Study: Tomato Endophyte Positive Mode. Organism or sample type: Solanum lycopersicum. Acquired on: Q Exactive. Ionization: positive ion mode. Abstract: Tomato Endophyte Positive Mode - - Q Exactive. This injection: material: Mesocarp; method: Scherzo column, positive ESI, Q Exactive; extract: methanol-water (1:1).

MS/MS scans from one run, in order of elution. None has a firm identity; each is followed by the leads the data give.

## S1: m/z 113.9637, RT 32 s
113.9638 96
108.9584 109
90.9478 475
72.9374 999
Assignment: Reads as iron adduct ion (FeC2H4NO+).

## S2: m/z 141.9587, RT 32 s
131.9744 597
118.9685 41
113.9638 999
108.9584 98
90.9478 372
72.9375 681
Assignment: Reads as inorganic or metal-containing ion.

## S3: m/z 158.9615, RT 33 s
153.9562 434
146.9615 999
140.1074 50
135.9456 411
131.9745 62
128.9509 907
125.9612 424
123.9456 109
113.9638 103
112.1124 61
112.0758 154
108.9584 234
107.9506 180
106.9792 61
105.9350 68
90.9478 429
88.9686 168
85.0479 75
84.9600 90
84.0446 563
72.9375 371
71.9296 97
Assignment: Reads as inorganic or metal-containing ion.

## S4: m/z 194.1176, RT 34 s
194.1178 999 C11H16NO2+ (precursor)
188.9249 75
176.0708 127
166.0866 635 C9H12NO2+
164.0709 61 C9H10NO2+
152.0707 71 C8H10NO2+
148.0759 381 C9H10NO+
138.0916 52 C8H12NO+
138.0551 53 C7H8NO2+
136.0759 349 C8H10NO+
135.0442 933 C8H7O2+
134.0603 60 C8H8NO+
120.0809 115 C8H10N+
113.9638 65
110.0603 71 C6H8NO+
108.0445 382 C6H6NO+
107.0493 105 C7H7O+
106.0653 123 C7H8N+
98.0602 235 C5H8NO+
87.0443 453 C4H7O2+
86.0602 66 C4H8NO+
80.0498 159 C5H6N+
Assignment: Ion C11H16NO2+, likely [M+H]+ of C11H15NO2; structure open.
Ranked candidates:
isoproterenol, CC(C)NCC(O)c1ccc(O)c(O)c1 as [M+H-H2O]+ (0.05)
2-phenyl-2-(propylamino)acetic acid, CCCNC(C(=O)O)c1ccccc1 as [M+H]+ (0.05)
2-phenyl-2-(propan-2-ylamino)acetic acid, CC(C)NC(C(=O)O)c1ccccc1 as [M+H]+ (0.03)
something else (0.87)

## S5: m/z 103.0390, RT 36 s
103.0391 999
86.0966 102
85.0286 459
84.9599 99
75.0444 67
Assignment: Mass differences fit H2O to 85.0286, CO to 75.0444. Low-mass fragments fit 85.0286 C4H5O2+, 75.0444 C3H7O2+. Formula: undetermined. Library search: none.

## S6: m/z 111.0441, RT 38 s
111.0442 999 C6H7O2+ (precursor)
93.0337 40 C6H5O+
88.9525 45
83.0494 860 C5H7O+
70.9422 44
Assignment: Ion C6H7O2+, likely [M+H]+ of C6H6O2; structure open.
Ranked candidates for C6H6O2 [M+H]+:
Hydroquinone, Oc1ccc(O)cc1 (0.09)
Resorcinol, Oc1cccc(O)c1 (0.06)
Catechol, Oc1ccccc1O (0.06)
5-Methylfurfural, Cc1ccc(C=O)o1 (0.04)
something else (0.75)

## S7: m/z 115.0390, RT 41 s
115.0391 903 C5H7O3+ (precursor)
97.0286 45 C5H5O2+
87.0442 999 C4H7O2+
87.0078 82 C3H3O3+
74.9379 55
73.9380 43
72.9375 66
Assignment: Ion C5H7O3+, likely [M+H]+ of C5H6O3; structure open.
Ranked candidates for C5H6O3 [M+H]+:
2,3-dihydro-1,4-dioxepin-5-one, O=C1C=COCCO1 (0.10)
2H-pyran-4,5-diol, OC1=CCOC=C1O (0.03)
something else (0.87)

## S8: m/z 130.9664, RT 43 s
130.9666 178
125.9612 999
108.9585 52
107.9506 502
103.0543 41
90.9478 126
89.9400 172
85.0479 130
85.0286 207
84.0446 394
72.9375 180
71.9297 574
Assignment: Reads as inorganic or metal-containing ion.

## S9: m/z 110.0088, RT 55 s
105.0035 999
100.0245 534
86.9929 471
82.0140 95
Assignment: Reads as magnesium adduct ion (MgC3H4NO2+).

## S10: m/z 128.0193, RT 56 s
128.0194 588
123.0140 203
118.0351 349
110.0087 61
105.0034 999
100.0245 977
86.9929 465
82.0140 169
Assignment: Reads as magnesium adduct ion (MgC3H6NO3+).

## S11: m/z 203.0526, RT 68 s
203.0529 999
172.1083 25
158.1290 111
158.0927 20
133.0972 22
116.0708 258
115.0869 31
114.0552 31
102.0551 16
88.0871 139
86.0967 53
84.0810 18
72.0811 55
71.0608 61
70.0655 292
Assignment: Low-mass fragments fit 71.0608 C3H7N2+. Formula: undetermined. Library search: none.

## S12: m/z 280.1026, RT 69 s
280.1027 999 C10H18NO8+ (precursor)
262.1285 310
262.0923 555 C10H16NO7+
244.1202 104
244.0815 652 C10H14NO6+
226.0715 274 C10H12NO5+
209.0645 96
208.0608 130 C10H10NO4+
182.0815 352 C9H12NO3+
180.0658 67 C9H10NO3+
164.0711 341 C9H10NO2+
128.0706 125 C6H10NO2+
104.0708 68 C4H10NO2+
103.0544 74 C8H7+
101.0599 389 C5H9O2+
98.0602 472 C5H8NO+
97.0286 523 C5H5O2+
96.0446 323 C5H6NO+
87.0443 364 C4H7O2+
86.0603 262 C4H8NO+
82.0372 64
81.0338 160 C5H5O+
Assignment: Ion C10H18NO8+, likely [M+H]+ of C10H17NO8; structure open.
Ranked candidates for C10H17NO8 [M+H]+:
O=C(O)CCCNC(=O)C1OC(O)C(O)C(O)C1O (in silico) (0.12)
something else (0.88)

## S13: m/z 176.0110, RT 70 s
176.0112 269 C7H7KNO2+ (precursor)
132.0213 999 C6H7KN+
116.0710 74
70.0656 205
Assignment: Best ion formula, uncertain: C7H7KNO2+. Another ion of the same compound would help confirm this.

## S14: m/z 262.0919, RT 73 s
262.0934 209 C10H16NO7+ (precursor)
244.1181 839
244.0815 214 C10H14NO6+
226.0715 269 C10H12NO5+
216.1235 999
198.1128 363
180.0658 526 C9H10NO3+
133.0609 690
131.0582 195
130.0865 213 C6H12NO2+
130.0501 256 C5H8NO3+
118.0864 310 C5H12NO2+
97.0286 651 C5H5O2+
87.0999 266
87.0555 342
87.0317 280
86.0966 418 C5H12N+
85.0286 220 C4H5O2+
84.0810 421 C5H10N+
84.0446 632 C4H6NO+
81.0338 291 C5H5O+
72.0812 591 C4H10N+
Assignment: Composition C10H16NO7+; not identified further.

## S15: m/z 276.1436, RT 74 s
276.1442 402 C12H22NO6+ (precursor)
258.1336 450 C12H20NO5+
248.1500 81 C11H22NO5+
230.1390 617 C11H20NO4+
212.1284 184 C11H18NO3+
147.0766 539
144.1022 73 C7H14NO2+
143.0579 67
139.0587 84
138.0552 117 C7H8NO2+
132.1021 177 C6H14NO2+
130.0501 999 C5H8NO3+
127.0392 81 C6H7O3+
112.0394 85 C5H6NO2+
101.0710 92
98.0966 115 C6H12N+
97.0286 135 C5H5O2+
88.0394 111 C3H6NO2+
87.0317 97
86.0966 401 C5H12N+
85.0287 69 C4H5O2+
84.0446 729 C4H6NO+
Assignment: Ion C12H22NO6+, likely [M+H]+ of C12H21NO6; structure open.

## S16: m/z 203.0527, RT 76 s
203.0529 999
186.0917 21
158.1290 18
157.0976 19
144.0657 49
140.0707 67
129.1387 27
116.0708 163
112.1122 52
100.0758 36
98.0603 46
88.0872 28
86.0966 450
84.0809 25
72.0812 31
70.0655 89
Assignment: Low-mass fragments fit 98.0603 C5H8NO+. Formula: undetermined. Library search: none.

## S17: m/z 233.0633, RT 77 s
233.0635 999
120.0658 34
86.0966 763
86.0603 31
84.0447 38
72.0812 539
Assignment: Formula: undetermined. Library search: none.

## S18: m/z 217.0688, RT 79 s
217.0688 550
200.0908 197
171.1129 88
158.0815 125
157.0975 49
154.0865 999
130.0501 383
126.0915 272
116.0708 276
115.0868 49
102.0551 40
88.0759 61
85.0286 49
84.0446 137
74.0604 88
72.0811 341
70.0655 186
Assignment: Low-mass fragments fit 84.0446 C4H6NO+, 74.0604 C3H8NO+, 70.0655 C4H8N+. Often a marker: 70.0655 (proline immonium); isomers are possible. Formula: undetermined. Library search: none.

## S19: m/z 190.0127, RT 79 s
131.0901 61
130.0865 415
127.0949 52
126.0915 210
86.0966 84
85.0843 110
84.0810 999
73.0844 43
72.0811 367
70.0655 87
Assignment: Best ion formula, uncertain: C5H5KN5O+. Another ion of the same compound would help confirm this. Some main peaks are unassigned, so the spectrum may be mixed.

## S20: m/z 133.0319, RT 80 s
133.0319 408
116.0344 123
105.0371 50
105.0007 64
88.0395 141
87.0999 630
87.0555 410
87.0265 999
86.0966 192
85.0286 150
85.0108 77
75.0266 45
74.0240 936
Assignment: Mass differences fit CH2O2 to 87.0265, CH4S to 85.0286. Low-mass fragments fit 87.0555 C3H7N2O+, 85.0286 C4H5O2+. Formula: undetermined. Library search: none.

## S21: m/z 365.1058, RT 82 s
365.1066 999 C12H22NaO11+ (precursor)
347.0967 38 C12H20NaO10+
333.0851 26
315.0735 15
267.0523 15
246.0288 13
245.0429 22
222.0290 47
221.0459 32
215.0522 12 C7H12NaO6+
204.0184 62
203.0525 307 C6H12NaO6+
203.0343 44
185.0422 140 C6H10NaO5+
160.0283 12
146.0131 13
142.0176 14
Assignment: Ion C12H22NaO11+, likely [M+Na]+ of C12H22O11; structure open.

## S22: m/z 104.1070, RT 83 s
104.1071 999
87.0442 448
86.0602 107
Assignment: Best ion formula, uncertain: C5H14NO+. May be an in-source fragment.
